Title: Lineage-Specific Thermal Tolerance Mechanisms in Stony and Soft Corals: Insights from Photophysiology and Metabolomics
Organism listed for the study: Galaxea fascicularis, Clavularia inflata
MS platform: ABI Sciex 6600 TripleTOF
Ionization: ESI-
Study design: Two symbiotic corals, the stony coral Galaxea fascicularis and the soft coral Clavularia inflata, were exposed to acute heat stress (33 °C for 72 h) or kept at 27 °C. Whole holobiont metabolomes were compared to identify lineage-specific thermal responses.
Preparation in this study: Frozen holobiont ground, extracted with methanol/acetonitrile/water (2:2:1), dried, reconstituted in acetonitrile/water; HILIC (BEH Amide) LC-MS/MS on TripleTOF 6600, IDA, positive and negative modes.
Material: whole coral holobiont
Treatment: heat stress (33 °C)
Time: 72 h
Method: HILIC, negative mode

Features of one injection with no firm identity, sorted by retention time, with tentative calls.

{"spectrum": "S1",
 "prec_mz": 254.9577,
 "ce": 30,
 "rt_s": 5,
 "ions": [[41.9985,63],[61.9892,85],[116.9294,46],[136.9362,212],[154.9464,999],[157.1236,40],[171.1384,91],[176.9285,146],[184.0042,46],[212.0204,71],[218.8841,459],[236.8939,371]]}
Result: Likely inorganic or metal-containing ion. The spectrum may be mixed.

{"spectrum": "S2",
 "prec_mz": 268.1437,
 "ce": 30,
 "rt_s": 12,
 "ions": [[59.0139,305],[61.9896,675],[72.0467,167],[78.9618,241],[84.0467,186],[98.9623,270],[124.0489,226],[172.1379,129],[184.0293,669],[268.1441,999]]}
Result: Low-mass fragments fit 84.0467 C4H6NO-, 72.0467 C3H6NO-, 59.0139 C2H3O2-. Formula: undetermined. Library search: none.

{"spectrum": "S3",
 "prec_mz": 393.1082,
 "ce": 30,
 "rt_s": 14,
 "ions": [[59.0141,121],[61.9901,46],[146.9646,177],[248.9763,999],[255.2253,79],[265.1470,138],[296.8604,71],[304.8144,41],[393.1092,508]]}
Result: Best ion formula, uncertain: C18H19N2O8-. The selected precursor is its M+2 isotope peak.

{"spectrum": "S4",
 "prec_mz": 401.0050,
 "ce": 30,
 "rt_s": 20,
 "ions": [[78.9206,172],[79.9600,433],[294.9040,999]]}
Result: Likely multiply charged ion. Another ion of the same compound would help confirm this.

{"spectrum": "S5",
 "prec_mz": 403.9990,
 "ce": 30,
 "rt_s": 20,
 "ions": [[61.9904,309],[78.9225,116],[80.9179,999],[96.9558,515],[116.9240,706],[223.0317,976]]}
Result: Likely multiply charged ion. Another ion of the same compound would help confirm this.

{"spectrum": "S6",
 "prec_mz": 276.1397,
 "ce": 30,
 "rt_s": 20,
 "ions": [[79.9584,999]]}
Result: Likely multiply charged ion. Another ion of the same compound would help confirm this.

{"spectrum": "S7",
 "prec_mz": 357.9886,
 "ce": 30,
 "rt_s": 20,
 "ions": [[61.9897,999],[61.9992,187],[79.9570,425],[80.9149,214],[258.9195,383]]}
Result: Formula candidates: C9H12NO10S2- (72% of fragment height). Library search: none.

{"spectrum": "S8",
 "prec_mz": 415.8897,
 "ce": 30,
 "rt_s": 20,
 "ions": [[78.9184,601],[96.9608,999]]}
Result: Likely inorganic or metal-containing ion. This scan alone may not settle the call.

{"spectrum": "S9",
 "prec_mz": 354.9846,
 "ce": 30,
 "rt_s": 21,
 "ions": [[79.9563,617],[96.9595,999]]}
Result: Formula: undetermined. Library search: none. The spectrum may be mixed.

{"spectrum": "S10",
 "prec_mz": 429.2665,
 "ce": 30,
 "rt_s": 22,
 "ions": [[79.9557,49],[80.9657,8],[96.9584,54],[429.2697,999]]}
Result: Best ion formula, uncertain: C23H41O5S-.
Chance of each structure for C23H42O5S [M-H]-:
CCCCCCCCCCCCCCCCOC1=CC=C(OS(=O)(=O)O)CC1C, p=37%
not listed, p=63%
Peak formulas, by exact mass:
m/z 80.9657 HO3S-
m/z 96.9584 HO4S-
m/z 429.2697 C23H41O5S- precursor

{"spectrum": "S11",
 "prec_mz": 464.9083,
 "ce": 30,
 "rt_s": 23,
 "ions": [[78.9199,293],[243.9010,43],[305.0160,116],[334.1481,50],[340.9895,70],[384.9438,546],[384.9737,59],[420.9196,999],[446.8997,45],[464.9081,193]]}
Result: Likely inorganic or metal-containing ion.

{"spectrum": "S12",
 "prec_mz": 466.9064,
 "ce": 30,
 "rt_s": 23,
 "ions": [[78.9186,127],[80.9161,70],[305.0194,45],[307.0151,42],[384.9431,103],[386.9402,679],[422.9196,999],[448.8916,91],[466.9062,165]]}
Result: Likely inorganic or metal-containing ion.

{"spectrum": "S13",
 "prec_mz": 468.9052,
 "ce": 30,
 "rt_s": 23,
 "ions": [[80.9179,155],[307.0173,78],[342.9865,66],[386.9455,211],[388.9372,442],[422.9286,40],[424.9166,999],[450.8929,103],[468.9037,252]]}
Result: Likely inorganic or metal-containing ion.

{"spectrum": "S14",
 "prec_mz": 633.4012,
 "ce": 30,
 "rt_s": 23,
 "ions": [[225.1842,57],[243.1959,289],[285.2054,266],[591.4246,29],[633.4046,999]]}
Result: Formula candidates: C36H57O9- (89% of fragment height). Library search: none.

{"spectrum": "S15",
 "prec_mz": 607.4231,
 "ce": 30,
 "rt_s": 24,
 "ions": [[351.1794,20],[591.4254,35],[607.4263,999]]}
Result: Best ion formula, uncertain: C35H59O8-. Another ion of the same compound would help confirm this.

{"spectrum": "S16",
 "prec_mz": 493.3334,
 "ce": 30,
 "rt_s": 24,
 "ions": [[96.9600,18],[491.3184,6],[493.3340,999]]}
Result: [M-H]- of C29H50O4S; a weak lead is beta-Sitosteryl sulfate, CCC(CCC(C)C1CCC2C3CC=C4CC(OS(=O)(=O)O)CCC4(C)C3CCC12C)C(C)C or something close to it.
Chance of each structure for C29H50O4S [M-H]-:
beta-Sitosteryl sulfate, CCC(CCC(C)C1CCC2C3CC=C4CC(OS(=O)(=O)O)CCC4(C)C3CCC12C)C(C)C, p=39%
CC(C)CCCC(C)C1CCC2(C)C3CC=C4CC(OS(=O)(=O)O)CCC4(C)C3(C)CCC12C, p=4%
not listed, p=57%
Peak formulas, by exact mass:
m/z 96.9600 HO4S-
m/z 493.3340 C29H49O4S- precursor

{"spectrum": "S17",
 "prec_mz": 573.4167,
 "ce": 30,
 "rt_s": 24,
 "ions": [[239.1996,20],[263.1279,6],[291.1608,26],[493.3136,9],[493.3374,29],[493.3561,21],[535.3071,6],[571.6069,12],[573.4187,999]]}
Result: Formula candidates: C32H61O6S- (71% of fragment height). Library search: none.

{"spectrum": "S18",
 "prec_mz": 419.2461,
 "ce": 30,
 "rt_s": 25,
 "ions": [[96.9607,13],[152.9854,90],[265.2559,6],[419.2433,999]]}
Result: Best ion formula, uncertain: C21H39O6S-.
Chance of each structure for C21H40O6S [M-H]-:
CCCCCCCCC=CCCCCCCCC1OCC(COS(=O)(=O)O)O1, p=32%
[2-[(Z)-heptadec-8-enyl]-1,3-dioxan-5-yl] hydrogen sulfate, CCCCCCCCC=CCCCCCCCC1OCC(OS(=O)(=O)O)CO1, p=7%
not listed, p=61%
Peak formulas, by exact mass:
m/z 96.9607 HO4S-
m/z 152.9854 C3H5O5S-
m/z 419.2433 C21H39O6S- precursor

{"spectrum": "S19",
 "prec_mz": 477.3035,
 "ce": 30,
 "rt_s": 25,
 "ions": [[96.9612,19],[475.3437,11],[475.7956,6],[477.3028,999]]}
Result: [M-H]- of C28H46O4S; a weak lead is CC(C)C(C)C=CC(C)C1CCC2C3CC=C4CC(OS(=O)(=O)O)CCC4(C)C3CCC12C or something close to it.
Chance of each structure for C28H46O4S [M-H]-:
C=C(C)C(C)C=CC(C)C1CCC2C3CCC4CC(OS(=O)(=O)O)CCC4(C)C3CCC12C, p=28%
C=CC(C)CCCC(C)C1CCC2C3CC=C4CC(OS(=O)(=O)O)CCC4(C)C3CCC12C, p=4%
24-methylene-cholesterol sulfate, C=C(CCC(C)C1CCC2C3CC=C4CC(OS(=O)(=O)O)CCC4(C)C3CCC12C)C(C)C, p=4%
CC(C)C(C)C=CC(C)C1CCC2C3CC=C4CC(OS(=O)(=O)O)CCC4(C)C3CCC12C, p=3%
not listed, p=61%
Peak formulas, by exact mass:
m/z 96.9612 HO4S-
m/z 477.3028 C28H45O4S- precursor

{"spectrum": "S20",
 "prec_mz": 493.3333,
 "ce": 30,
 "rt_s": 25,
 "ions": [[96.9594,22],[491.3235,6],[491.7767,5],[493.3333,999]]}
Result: [M-H]- of C29H50O4S; probably beta-Sitosteryl sulfate, CCC(CCC(C)C1CCC2C3CC=C4CC(OS(=O)(=O)O)CCC4(C)C3CCC12C)C(C)C or a near isomer. Class: Steroids and steroid derivatives.
Chance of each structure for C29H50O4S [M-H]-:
beta-Sitosteryl sulfate, CCC(CCC(C)C1CCC2C3CC=C4CC(OS(=O)(=O)O)CCC4(C)C3CCC12C)C(C)C, p=42%
CCC(CCC(C)C1CCC2C3=CCC4CC(OS(=O)(=O)O)CCC4(C)C3CCC21C)C(C)C, p=15%
CC(C)CCCC(C)C1CCC2(C)C3CC=C4CC(OS(=O)(=O)O)CCC4(C)C3(C)CCC12C, p=10%
CCC(CCC(C)C1CCC2C3C=CC4CC(OS(=O)(=O)O)CCC4(C)C3CCC12C)C(C)C, p=8%
not listed, p=25%
Peak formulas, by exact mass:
m/z 96.9594 HO4S-
m/z 493.3333 C29H49O4S- precursor

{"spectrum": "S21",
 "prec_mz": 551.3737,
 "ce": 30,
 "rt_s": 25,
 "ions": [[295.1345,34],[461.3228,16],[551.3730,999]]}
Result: Best ion formula, uncertain: C33H52NaO5-. Another ion of the same compound would help confirm this.
Peak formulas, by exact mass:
m/z 295.1345 C19H19O3-
m/z 551.3730 C33H52NaO5- precursor

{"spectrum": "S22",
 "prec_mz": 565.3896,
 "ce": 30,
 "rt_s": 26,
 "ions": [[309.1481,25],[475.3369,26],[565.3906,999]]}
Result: Best ion formula, uncertain: C33H55O7-. The selected precursor is its M+2 isotope peak.

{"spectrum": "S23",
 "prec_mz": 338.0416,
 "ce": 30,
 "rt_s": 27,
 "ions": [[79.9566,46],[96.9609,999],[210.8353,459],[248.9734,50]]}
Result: Likely multiply charged ion. Another ion of the same compound would help confirm this.

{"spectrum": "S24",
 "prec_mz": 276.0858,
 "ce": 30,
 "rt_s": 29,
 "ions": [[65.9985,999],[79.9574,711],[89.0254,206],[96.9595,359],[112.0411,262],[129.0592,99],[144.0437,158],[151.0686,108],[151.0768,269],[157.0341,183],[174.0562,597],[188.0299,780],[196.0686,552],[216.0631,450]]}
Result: Neutral losses: C5H8O4 to 144.0437. Low-mass fragments fit 112.0411 C5H6NO2-. Formula: undetermined. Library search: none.

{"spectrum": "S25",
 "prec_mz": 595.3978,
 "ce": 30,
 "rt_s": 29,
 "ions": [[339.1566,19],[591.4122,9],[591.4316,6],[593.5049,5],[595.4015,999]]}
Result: Best ion formula, uncertain: C37H55O6-.

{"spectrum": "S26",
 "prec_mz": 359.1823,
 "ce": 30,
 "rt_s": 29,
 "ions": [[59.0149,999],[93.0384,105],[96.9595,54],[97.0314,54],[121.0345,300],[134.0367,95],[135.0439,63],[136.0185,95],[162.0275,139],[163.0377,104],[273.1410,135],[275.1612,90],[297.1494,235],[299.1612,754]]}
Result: Best ion formula, uncertain: C21H27O5-. Much of the strong signal is not assigned to this ion.

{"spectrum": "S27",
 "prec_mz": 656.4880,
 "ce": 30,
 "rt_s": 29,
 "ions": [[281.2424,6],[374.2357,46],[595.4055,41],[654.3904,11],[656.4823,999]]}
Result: Best ion formula, uncertain: C38H67NNaO6-. Another ion of the same compound would help confirm this.

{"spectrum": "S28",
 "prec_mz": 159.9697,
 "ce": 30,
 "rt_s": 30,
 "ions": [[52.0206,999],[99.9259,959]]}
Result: Best ion formula, uncertain: C4H2NO4S-.
Peak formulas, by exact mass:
m/z 52.0206 C3H2N-

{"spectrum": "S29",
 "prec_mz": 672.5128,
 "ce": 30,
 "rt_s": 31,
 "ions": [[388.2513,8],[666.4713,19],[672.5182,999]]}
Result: Best ion formula, uncertain: C41H68NO6-. The selected precursor is its M+2 isotope peak.
